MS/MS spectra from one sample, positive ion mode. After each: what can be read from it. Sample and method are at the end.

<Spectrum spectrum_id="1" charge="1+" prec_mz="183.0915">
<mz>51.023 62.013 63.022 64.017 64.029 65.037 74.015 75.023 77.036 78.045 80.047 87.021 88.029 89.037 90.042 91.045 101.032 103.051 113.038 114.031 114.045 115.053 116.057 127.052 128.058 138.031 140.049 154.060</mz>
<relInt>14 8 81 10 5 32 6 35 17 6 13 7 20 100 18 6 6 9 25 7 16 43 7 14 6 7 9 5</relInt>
<ion>"C4H3+ (loss of C8H8N2)" "" "C5H3+ (loss of C7H8N2)" "C4H2N+ (loss of C8H9N)" "" "C5H5+ (loss of C7H6N2)" "" "" "" "" "" "" "" "C7H5+ (loss of C5H6N2)" "" "" "" "" "C9H5+ (loss of C3H6N2)" "" "" "C9H7+ (loss of C3H4N2)" "" "C10H7+ (loss of C2H4N2)" "" "" "C10H6N+ (loss of C2H5N)" ""</ion>
</Spectrum>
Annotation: Tentatively Harman, Cc1nccc2c1[nH]c1ccccc12 (C12H10N2, [M+H]+). Retention time: 1.1 min.
Possible structures for C12H10N2 [M+H]+ (probability): 0.53 Harman, Cc1nccc2c1[nH]c1ccccc12; 0.03 Marinoquinoline A, Cc1nc2ccccc2c2cc[nH]c12; 0.44 none of these

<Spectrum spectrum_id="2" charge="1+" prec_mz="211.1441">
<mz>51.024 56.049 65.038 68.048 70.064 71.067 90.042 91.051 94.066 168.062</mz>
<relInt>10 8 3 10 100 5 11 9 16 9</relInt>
<ion>"C4H3+ (loss of C7H16N2O2)" "C3H6N+ (loss of C8H13NO2)" "" "C4H6N+ (loss of C7H13NO2)" "C4H8N+ (loss of C7H11NO2)" "" "" "C2H7N2O2+ (loss of C9H12)" "C6H8N+ (loss of C5H11NO2)" ""</ion>
</Spectrum>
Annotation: Likely formula C11H18N2O2 ([M+H]+, ion C11H19N2O2+). Retention time: 1.2 min.
Possible structures for C11H18N2O2 [M+H]+ (probability): 0.17 tert-butyl (2R)-2-(cyanomethyl)pyrrolidine-1-carboxylate, CC(C)(C)OC(=O)N1CCCC1CC#N; 0.12 Cyclo(proline-leucine), CC(C)CC1NC(=O)C2CCCN2C1=O; 0.03 1-[2-(pyrrolidine-1-carbonyl)pyrrolidin-1-yl]ethanone, CC(=O)N1CCCC1C(=O)N1CCCC1; 0.68 none of these

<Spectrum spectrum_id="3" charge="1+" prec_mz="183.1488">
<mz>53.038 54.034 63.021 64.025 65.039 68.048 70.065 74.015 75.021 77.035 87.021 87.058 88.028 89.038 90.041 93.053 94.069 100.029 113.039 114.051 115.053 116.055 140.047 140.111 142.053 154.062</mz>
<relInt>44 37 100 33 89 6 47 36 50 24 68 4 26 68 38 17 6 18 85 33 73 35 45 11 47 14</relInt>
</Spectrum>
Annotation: Ion formula probably C10H19N2O+. A better scan would help confirm this. Much of the strong signal is not assigned to this ion. Retention time: 1.2 min.

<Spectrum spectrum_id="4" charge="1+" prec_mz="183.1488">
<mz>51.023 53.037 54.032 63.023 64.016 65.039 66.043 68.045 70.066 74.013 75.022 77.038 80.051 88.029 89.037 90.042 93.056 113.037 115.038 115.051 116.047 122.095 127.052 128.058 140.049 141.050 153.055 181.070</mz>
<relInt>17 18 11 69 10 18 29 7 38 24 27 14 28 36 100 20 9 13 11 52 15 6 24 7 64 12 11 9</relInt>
<ion>"C4H3+ (loss of C6H16N2O)" "C4H5+ (loss of C6H14N2O)" "" "C5H3+ (loss of C5H16N2O)" "C4H2N+ (loss of C6H17NO)" "C5H5+ (loss of C5H14N2O)" "" "" "C4H8N+ (loss of C6H11NO)" "" "" "C6H5+ (loss of C4H14N2O)" "C5H6N+ (loss of C5H13NO)" "" "C7H5+ (loss of C3H14N2O)" "" "" "" "" "" "" "C8H12N+ (loss of C2H7NO)" "" "" "" "" "" ""</ion>
</Spectrum>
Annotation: Likely formula C10H18N2O ([M+H]+, ion C10H19N2O+). A better scan would help confirm this. Retention time: 1.1 min.

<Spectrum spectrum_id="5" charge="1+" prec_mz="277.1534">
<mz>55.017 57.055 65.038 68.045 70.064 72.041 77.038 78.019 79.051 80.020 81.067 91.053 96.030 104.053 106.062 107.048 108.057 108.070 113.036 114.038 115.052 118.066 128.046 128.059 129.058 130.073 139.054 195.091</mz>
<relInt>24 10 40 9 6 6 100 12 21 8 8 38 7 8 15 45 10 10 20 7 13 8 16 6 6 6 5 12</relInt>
<ion>"C3H3O+" "" "C5H5+" "" "C4H8N+" "" "C6H5+" "CH4NO3+ (loss of C14H17N)" "" "" "" "C7H7+ (loss of C8H14N2O3)" "" "" "" "C7H7O+ (loss of C8H14N2O2)" "" "" "C4H5N2O2+ (loss of C11H16O)" "" "" "C8H8N+ (loss of C7H13NO3)" "" "" "" "" "C11H7+ (loss of C4H14N2O3)" "C13H11N2+ (loss of C2H10O3)"</ion>
</Spectrum>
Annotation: Likely formula C15H20N2O3 ([M+H]+, ion C15H21N2O3+). Likely class: Carboxylic acids and derivatives. A better scan would help confirm this. Retention time: 1.1 min.
Possible structures for C15H20N2O3 [M+H]+ (probability): 0.22 Cyclo(Tyr-Leu), CC(C)CC1NC(=O)C(Cc2ccc(O)cc2)NC1=O; 0.78 none of these

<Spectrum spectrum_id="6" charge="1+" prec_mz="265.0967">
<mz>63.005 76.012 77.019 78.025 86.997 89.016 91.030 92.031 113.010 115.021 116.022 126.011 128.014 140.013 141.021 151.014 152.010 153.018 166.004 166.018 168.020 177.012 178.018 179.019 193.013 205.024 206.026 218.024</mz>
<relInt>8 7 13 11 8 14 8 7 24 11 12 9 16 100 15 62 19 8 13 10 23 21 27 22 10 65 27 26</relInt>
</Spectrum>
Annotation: The ion is C16H13N2O2+. A better scan would help confirm this. Much of the strong signal is not assigned to this ion. Retention time: 1.3 min.

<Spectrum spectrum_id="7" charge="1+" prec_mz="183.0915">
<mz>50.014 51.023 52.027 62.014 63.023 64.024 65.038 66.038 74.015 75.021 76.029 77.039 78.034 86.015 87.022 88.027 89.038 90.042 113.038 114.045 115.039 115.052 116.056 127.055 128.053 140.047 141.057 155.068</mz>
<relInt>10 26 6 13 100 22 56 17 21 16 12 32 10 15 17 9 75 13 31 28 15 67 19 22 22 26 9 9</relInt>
<ion>"" "C4H3+ (loss of C8H8N2)" "" "" "C5H3+ (loss of C7H8N2)" "" "C5H5+ (loss of C7H6N2)" "" "" "" "" "C6H5+ (loss of C6H6N2)" "C5H4N+ (loss of C7H7N)" "" "" "" "C7H5+ (loss of C5H6N2)" "" "C9H5+ (loss of C3H6N2)" "" "" "C9H7+ (loss of C3H4N2)" "" "C10H7+ (loss of C2H4N2)" "" "" "" ""</ion>
</Spectrum>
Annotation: Tentatively Harman, Cc1nccc2c1[nH]c1ccccc12 (C12H10N2, [M+H]+). Retention time: 1.1 min.
Possible structures for C12H10N2 [M+H]+ (probability): 0.53 Harman, Cc1nccc2c1[nH]c1ccccc12; 0.03 Marinoquinoline A, Cc1nc2ccccc2c2cc[nH]c12; 0.44 none of these

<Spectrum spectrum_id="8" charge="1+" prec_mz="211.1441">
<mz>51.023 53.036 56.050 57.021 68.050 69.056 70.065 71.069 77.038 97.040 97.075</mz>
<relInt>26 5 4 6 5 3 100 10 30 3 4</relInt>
<ion>"C4H3+ (loss of C7H16N2O2)" "" "C3H6N+ (loss of C8H13NO2)" "" "C4H6N+ (loss of C7H13NO2)" "" "C4H8N+ (loss of C7H11NO2)" "" "C6H5+ (loss of C5H14N2O2)" "" "C5H9N2+ (loss of C6H10O2)"</ion>
</Spectrum>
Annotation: [M+H]+ of C11H18N2O2; a weak lead is Cyclo(proline-leucine), CC(C)CC1NC(=O)C2CCCN2C1=O or something close to it. Retention time: 1.2 min.
Possible structures for C11H18N2O2 [M+H]+ (probability): 0.52 Cyclo(proline-leucine), CC(C)CC1NC(=O)C2CCCN2C1=O; 0.48 none of these

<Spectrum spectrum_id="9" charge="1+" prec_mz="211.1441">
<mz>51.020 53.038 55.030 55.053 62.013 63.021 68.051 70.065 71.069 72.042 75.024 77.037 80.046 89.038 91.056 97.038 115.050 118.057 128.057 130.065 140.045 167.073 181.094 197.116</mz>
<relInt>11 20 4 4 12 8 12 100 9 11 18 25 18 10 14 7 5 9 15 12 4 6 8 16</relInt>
<ion>"" "C4H5+ (loss of C7H14N2O2)" "" "C4H7+ (loss of C7H12N2O2)" "" "C5H3+ (loss of C6H16N2O2)" "" "C4H8N+ (loss of C7H11NO2)" "" "" "" "C6H5+ (loss of C5H14N2O2)" "" "C7H5+ (loss of C4H14N2O2)" "C7H7+ (loss of C4H12N2O2)" "C4H5N2O+ (loss of C7H14O)" "C4H7N2O2+ (loss of C7H12)" "" "" "C9H8N+ (loss of C2H11NO2)" "" "" "" ""</ion>
</Spectrum>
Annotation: Ion formula probably C11H19N2O2+. Retention time: 1.2 min.

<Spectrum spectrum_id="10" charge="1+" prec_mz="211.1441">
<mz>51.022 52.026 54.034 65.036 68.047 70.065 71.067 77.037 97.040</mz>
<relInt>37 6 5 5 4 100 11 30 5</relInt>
<ion>"C4H3+ (loss of C7H16N2O2)" "" "C3H4N+ (loss of C8H15NO2)" "" "" "C4H8N+ (loss of C7H11NO2)" "" "C6H5+ (loss of C5H14N2O2)" "C4H5N2O+ (loss of C7H14O)"</ion>
</Spectrum>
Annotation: [M+H]+ of C11H18N2O2; a weak lead is Cyclo(proline-leucine), CC(C)CC1NC(=O)C2CCCN2C1=O or something close to it. Likely class: Carboxylic acids and derivatives. Retention time: 1.1 min.
Possible structures for C11H18N2O2 [M+H]+ (probability): 0.52 Cyclo(proline-leucine), CC(C)CC1NC(=O)C2CCCN2C1=O; 0.48 none of these

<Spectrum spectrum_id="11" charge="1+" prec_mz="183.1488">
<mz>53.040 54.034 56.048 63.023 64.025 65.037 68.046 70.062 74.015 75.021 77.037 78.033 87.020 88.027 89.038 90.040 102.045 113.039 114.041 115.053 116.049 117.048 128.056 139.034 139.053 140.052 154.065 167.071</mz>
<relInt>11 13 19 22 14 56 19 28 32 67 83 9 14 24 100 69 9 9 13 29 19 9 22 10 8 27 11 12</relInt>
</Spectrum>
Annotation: Ion formula probably C10H19N2O+. A better scan would help confirm this. Much of the strong signal is not assigned to this ion. Retention time: 1.2 min.

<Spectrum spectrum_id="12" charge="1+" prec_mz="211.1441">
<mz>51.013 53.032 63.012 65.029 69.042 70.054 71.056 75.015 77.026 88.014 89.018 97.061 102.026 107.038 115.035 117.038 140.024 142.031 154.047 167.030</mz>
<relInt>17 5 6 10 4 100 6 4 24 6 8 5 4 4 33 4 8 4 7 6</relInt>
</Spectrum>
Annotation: Ion formula probably C11H19N2O2+. A better scan would help confirm this. Retention time: 1.1 min.

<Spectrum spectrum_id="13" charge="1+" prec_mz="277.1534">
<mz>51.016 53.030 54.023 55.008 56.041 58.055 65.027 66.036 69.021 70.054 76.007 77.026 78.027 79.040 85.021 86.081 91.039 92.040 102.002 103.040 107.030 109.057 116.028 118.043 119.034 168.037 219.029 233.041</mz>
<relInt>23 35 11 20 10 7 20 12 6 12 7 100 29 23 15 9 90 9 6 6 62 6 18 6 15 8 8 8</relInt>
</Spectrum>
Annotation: The ion is C15H21N2O3+. A better scan would help confirm this. Much of the strong signal is not assigned to this ion. Retention time: 1.1 min.

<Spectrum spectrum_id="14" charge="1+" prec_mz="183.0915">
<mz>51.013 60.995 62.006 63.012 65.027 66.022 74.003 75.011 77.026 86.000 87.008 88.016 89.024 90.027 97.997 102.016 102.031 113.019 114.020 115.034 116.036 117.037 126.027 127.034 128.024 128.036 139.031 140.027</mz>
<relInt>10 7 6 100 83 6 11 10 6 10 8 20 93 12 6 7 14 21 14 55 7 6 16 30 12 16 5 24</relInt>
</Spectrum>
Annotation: The ion is C12H11N2+. A better scan would help confirm this. Much of the strong signal is not assigned to this ion. Retention time: 1.1 min.

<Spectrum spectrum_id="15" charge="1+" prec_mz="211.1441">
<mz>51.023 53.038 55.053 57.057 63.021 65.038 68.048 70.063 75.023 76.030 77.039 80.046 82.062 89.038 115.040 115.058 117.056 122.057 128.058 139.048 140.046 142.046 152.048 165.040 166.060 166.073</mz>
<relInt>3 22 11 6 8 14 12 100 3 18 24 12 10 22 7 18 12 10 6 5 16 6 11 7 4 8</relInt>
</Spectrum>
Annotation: The ion is C11H19N2O2+. A better scan would help confirm this. Much of the strong signal is not assigned to this ion. Retention time: 1.2 min.

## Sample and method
Species: Antarctic bacteria
Instrument: Agilent QTOF
Preparation in this study: In situ ethyl acetate extraction of 7-day cultures at 15 °C, dried, resuspended in methanol; 1 µL on Zorbax C8 RRHD column, water/acetonitrile gradient, Agilent QTOF MS/MS at 20 eV.
Treatment: lipopolysaccharide (LPS)
Medium: M2
Title: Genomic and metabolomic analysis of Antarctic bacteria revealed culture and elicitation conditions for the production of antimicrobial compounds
Keywords: Metabolome, Antarctic, Bacteria
Repository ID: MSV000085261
